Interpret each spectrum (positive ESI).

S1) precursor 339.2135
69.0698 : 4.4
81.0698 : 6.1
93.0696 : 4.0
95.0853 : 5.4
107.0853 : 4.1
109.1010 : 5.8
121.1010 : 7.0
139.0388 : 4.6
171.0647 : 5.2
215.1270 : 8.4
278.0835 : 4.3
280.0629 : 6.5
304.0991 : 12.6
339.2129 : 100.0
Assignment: Small ions: 139.0388 C7H7O3+, 109.1010 C8H13+, 107.0853 C8H11+, 95.0853 C7H11+, 93.0696 C7H9+, 81.0698 C6H9+, 69.0698 C5H9+. No formula scored well. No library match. Retention 3.9 min.

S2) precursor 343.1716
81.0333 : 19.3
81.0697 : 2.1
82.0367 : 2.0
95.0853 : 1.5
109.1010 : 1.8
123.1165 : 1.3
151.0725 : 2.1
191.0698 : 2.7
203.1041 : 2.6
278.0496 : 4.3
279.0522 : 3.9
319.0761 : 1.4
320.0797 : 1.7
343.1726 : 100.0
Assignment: Tentative composition C15H28NaO7+. This ion alone may not settle the call. Confidence 0.80. Retention 3.9 min.
Peak formulas, by exact mass: 343.1726 precursor; 151.0725 C7H12NaO2+; 123.1165 C9H15+; 109.1010 C8H13+; 95.0853 C7H11+; 81.0697 C6H9+; 81.0333 C5H5O+

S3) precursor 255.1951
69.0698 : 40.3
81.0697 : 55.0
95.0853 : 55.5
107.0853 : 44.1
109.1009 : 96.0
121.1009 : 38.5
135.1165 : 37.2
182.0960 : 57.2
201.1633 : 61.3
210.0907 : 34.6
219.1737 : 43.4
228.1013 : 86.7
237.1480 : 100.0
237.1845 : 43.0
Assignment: Composition C15H27O3+; not identified further. Confidence 1.00. Retention 3.9 min.
Peak formulas, by exact mass: 237.1845 C15H25O2+; 219.1737 C15H23O+; 201.1633 C15H21+; 135.1165 C10H15+; 109.1009 C8H13+; 107.0853 C8H11+; 95.0853 C7H11+; 81.0697 C6H9+; 69.0698 C5H9+

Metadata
Species: Alternaria
Mass spectrometer: Q Exactive
Study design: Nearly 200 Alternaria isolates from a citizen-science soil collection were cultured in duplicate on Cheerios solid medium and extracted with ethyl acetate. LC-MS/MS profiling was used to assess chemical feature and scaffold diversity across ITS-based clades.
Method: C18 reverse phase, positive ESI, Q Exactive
Time: 3 weeks
Material: fungal culture extract
Extract: ethyl acetate
Study: Chemical and Genetic Fungal Diversity
Keywords: LCMS, ALTERNARIA
MassIVE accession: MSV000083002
